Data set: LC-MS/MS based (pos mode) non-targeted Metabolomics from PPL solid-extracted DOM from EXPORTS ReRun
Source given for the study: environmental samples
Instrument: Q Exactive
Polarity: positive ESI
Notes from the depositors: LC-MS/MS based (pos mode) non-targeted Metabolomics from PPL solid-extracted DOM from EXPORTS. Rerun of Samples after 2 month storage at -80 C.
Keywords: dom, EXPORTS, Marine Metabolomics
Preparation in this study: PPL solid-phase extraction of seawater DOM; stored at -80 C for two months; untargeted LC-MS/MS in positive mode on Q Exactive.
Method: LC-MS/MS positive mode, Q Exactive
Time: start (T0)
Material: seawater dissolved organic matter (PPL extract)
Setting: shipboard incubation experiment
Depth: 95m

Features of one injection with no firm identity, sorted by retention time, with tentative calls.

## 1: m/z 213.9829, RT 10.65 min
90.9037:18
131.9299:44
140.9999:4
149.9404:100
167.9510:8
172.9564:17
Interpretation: Reads as inorganic or metal-containing ion.

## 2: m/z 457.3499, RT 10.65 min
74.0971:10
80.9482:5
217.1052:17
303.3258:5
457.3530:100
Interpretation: Likely formula C24H50O6 ([M+Na]+, ion C24H50NaO6+).

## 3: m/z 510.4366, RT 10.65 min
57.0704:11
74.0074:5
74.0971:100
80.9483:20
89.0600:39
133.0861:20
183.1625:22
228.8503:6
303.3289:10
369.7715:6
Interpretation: Best ion formula, uncertain: C27H60NO7+.
Assigned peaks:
- 57.0704 = C4H9+

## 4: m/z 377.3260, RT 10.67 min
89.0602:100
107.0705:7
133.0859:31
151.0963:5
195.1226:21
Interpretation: Tentatively 2-[2-[2-(2-tridecoxyethoxy)ethoxy]ethoxy]ethanol, CCCCCCCCCCCCCOCCOCCOCCOCCO or a related isomer (C21H44O5, [M+H]+).
Assigned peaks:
- 107.0705 = C4H11O3+
- 151.0963 = C6H15O4+
- 195.1226 = C8H19O5+ loss of C13H26
Chance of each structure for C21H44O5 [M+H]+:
- 2-[2-[2-(2-tridecoxyethoxy)ethoxy]ethoxy]ethanol, CCCCCCCCCCCCCOCCOCCOCCOCCO (0.57)
- other (0.43)

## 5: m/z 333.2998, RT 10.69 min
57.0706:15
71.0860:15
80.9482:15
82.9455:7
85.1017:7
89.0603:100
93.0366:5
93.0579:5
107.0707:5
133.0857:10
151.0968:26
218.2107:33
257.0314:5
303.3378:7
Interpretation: Tentatively 2-[2-(2-tridecoxyethoxy)ethoxy]ethanol, CCCCCCCCCCCCCOCCOCCOCCO or a related isomer (C19H40O4, [M+H]+).
Assigned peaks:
- 57.0706 = C4H9+
- 71.0860 = C5H11+
- 85.1017 = C6H13+
- 107.0707 = C4H11O3+
- 151.0968 = C6H15O4+ loss of C13H26
Chance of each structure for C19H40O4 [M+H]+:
- 2-[2-(2-tridecoxyethoxy)ethoxy]ethanol, CCCCCCCCCCCCCOCCOCCOCCO (0.61)
- 2-[2-[2-(11-methyldodecoxy)ethoxy]ethoxy]ethanol, CC(C)CCCCCCCCCCOCCOCCOCCO (0.04)
- other (0.35)

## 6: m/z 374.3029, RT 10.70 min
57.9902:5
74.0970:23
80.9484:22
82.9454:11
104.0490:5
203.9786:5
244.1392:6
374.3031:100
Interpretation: The ion is C22H41NNaO2+. Another ion of the same compound would help confirm this.

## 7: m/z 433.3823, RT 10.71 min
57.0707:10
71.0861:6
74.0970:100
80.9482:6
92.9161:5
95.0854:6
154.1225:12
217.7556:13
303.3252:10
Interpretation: By mass alone: 95.0854 C7H11+, 74.0970 C4H12N+, 71.0861 C5H11+.

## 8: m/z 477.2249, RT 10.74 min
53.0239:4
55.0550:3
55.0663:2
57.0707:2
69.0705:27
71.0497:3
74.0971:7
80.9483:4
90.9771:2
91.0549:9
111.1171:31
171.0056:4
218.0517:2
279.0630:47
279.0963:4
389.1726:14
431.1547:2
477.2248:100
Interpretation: Tentatively CC(C)C(=O)OCC(C)(C)C(OC(=O)c1ccccc1C(=O)OCc1ccccc1)C(C)C or a related isomer (C27H34O6, [M+Na]+). Class: Benzene and substituted derivatives.
Assigned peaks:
- 55.0550 = C4H7+
- 57.0707 = C4H9+
- 69.0705 = C5H9+
- 71.0497 = C4H7O+
- 91.0549 = C7H7+
- 111.1171 = C8H15+
- 279.0630 = C15H12NaO4+ loss of C12H22O2
- 389.1726 = C23H26NaO4+ loss of C4H8O2
- 477.2248 = precursor
Chance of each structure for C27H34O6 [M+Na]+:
- CC(C)C(=O)OCC(C)(C)C(OC(=O)c1ccccc1C(=O)OCc1ccccc1)C(C)C (0.52)
- CCCC(=O)OCC(C)(C)C(OC(=O)c1ccccc1C(=O)OCc1ccccc1)C(C)C (0.06)
- other (0.42)

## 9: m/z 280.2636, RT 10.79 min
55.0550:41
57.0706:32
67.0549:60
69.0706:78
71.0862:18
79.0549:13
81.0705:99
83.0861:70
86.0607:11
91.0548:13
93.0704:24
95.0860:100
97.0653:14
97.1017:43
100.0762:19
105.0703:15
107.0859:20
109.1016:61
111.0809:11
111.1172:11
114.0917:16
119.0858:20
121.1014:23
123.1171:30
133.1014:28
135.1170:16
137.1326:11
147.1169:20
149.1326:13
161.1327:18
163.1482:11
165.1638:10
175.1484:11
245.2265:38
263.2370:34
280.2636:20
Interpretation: Tentatively the lipid FA 18:2 amide (C18H33NO, [M+H]+).
Assigned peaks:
- 55.0550 = C4H7+
- 57.0706 = C4H9+
- 67.0549 = C5H7+
- 69.0706 = C5H9+
- 71.0862 = C5H11+
- 79.0549 = C6H7+
- 81.0705 = C6H9+ loss of C12H25NO
- 83.0861 = C6H11+ loss of C12H23NO
- 86.0607 = C4H8NO+ loss of C14H26
- 91.0548 = C7H7+ loss of C11H27NO
- 93.0704 = C7H9+ loss of C11H25NO
- 95.0860 = C7H11+ loss of C11H23NO
- 97.0653 = C6H9O+ loss of C12H25N
- 97.1017 = C7H13+ loss of C11H21NO
- 100.0762 = C5H10NO+ loss of C13H24
- 105.0703 = C8H9+ loss of C10H25NO
- 107.0859 = C8H11+ loss of C10H23NO
- 109.1016 = C8H13+ loss of C10H21NO
- 111.0809 = C7H11O+ loss of C11H23N
- 111.1172 = C8H15+ loss of C10H19NO
- 114.0917 = C6H12NO+ loss of C12H22
- 119.0858 = C9H11+ loss of C9H23NO
- 121.1014 = C9H13+ loss of C9H21NO
- 123.1171 = C9H15+ loss of C9H19NO
- 133.1014 = C10H13+ loss of C8H21NO
- 135.1170 = C10H15+ loss of C8H19NO
- 137.1326 = C10H17+ loss of C8H17NO
- 147.1169 = C11H15+ loss of C7H19NO
- 149.1326 = C11H17+ loss of C7H17NO
- 163.1482 = C12H19+ loss of C6H15NO
- 165.1638 = C12H21+ loss of C6H13NO
- 245.2265 = C18H29+ loss of H2O + NH3
- 263.2370 = C18H31O+ loss of NH3
- 280.2636 = precursor

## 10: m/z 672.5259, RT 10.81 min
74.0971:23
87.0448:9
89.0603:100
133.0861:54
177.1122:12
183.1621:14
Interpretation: Best ion formula, uncertain: C34H74NO11+.
Assigned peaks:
- 87.0448 = C4H7O2+
- 89.0603 = C4H9O2+
- 133.0861 = C6H13O3+
- 177.1122 = C8H17O4+

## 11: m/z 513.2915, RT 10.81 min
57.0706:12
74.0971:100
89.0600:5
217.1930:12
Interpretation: By mass alone: 89.0600 C4H9O2+, 74.0971 C4H12N+.

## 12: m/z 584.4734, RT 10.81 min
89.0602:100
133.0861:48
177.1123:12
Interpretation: Tentatively CCCCCCCCCCCCCCOCCOCCOCCOCCOCCOCCOCCOCCO or a related isomer (C30H62O9, [M+NH4]+).
Assigned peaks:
- 89.0602 = C4H9O2+
- 133.0861 = C6H13O3+
- 177.1123 = C8H17O4+
Chance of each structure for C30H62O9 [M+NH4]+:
- CCCCCCCCCCCCCCOCCOCCOCCOCCOCCOCCOCCOCCO (0.60)
- other (0.40)

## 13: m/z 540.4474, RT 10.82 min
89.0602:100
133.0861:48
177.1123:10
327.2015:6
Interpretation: Tentatively CCCCCCCCCCCCCCOCCOCCOCCOCCOCCOCCOCCO or a related isomer (C28H58O8, [M+NH4]+).
Assigned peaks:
- 327.2015 = C14H31O8+
Chance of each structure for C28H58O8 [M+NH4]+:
- CCCCCCCCCCCCCCOCCOCCOCCOCCOCCOCCOCCO (0.60)
- other (0.40)

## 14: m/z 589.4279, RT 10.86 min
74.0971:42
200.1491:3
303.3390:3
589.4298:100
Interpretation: The ion is C30H62NaO9+. Another ion of the same compound would help confirm this.

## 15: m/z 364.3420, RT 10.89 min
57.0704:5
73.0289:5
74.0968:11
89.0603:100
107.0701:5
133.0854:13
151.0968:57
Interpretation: Tentatively 2-[2-(2-tetradecoxyethoxy)ethoxy]ethanol, CCCCCCCCCCCCCCOCCOCCOCCO or a related isomer (C20H42O4, [M+NH4]+).
Assigned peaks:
- 57.0704 = C4H9+
- 73.0289 = C3H5O2+
- 107.0701 = C4H11O3+
- 151.0968 = C6H15O4+
Chance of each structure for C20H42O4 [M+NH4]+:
- 2-[2-(2-tetradecoxyethoxy)ethoxy]ethanol, CCCCCCCCCCCCCCOCCOCCOCCO (0.50)
- 2-[2-(2-tetradecan-2-yloxyethoxy)ethoxy]ethanol, CCCCCCCCCCCCC(C)OCCOCCOCCO (0.05)
- other (0.45)

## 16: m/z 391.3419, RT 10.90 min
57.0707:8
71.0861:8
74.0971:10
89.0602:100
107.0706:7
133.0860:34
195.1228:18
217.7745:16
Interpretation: Tentatively 2-[2-[2-(2-tetradecoxyethoxy)ethoxy]ethoxy]ethanol, CCCCCCCCCCCCCCOCCOCCOCCOCCO or a related isomer (C22H46O5, [M+H]+). Class: Organooxygen compounds.
Assigned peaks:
- 57.0707 = C4H9+
- 71.0861 = C5H11+
- 107.0706 = C4H11O3+
- 195.1228 = C8H19O5+ loss of C14H28
Chance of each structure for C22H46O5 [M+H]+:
- 2-[2-[2-(2-tetradecoxyethoxy)ethoxy]ethoxy]ethanol, CCCCCCCCCCCCCCOCCOCCOCCOCCO (0.70)
- other (0.30)
